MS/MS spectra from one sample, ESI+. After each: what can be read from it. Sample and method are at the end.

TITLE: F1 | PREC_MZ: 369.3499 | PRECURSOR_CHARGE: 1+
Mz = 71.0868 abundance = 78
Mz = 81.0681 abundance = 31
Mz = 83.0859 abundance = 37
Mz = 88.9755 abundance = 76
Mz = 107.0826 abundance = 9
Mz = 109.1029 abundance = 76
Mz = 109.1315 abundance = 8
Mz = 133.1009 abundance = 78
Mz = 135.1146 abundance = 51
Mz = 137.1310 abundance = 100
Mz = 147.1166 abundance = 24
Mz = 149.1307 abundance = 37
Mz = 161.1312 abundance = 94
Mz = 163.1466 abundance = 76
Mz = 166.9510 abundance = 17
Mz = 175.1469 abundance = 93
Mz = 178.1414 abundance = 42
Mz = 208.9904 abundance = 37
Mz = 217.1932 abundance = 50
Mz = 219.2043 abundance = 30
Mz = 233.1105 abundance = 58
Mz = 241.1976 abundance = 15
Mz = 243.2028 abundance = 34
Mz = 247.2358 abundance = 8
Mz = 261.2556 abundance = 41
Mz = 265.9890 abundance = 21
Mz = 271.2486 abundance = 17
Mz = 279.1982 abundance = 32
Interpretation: Tentative composition C27H45+. This spectrum alone may not be enough to confirm it. Elutes at 14.9 min.

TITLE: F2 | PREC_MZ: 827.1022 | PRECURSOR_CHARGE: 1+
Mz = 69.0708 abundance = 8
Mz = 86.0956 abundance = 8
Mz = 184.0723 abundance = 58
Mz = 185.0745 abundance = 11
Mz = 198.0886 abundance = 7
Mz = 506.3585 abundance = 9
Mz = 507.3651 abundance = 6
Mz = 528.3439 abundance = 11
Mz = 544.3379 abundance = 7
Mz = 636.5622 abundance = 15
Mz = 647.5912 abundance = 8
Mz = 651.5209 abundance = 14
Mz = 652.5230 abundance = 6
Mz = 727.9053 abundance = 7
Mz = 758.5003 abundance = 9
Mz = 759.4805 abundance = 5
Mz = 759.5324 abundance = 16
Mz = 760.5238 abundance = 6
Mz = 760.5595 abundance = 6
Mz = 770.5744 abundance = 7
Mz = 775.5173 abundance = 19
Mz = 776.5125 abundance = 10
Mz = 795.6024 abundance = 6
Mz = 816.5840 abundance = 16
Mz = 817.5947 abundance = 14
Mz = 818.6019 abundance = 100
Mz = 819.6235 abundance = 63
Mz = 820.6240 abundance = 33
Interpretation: By mass alone: 86.0956 C5H12N+, 69.0708 C5H9+. Elutes at 14.9 min.

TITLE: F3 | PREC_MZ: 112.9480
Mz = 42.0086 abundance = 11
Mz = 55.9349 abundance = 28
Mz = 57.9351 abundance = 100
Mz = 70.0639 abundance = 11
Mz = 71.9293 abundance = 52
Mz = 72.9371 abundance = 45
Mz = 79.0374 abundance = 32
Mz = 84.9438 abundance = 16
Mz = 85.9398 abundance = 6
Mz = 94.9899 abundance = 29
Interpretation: Likely inorganic or metal-containing ion. (p = 0.80). Elutes at 15.0 min.

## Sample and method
Species: Homo sapiens
MS platform: 6545 Q-TOF LC/MS
Study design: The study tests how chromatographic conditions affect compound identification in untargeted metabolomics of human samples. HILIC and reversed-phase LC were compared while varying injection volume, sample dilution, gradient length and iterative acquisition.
Method: reversed-phase LC
Dose: 5 uL injection
Dataset: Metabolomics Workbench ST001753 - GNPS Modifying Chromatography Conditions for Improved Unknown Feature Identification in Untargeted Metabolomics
Tags: GNPS
Accession: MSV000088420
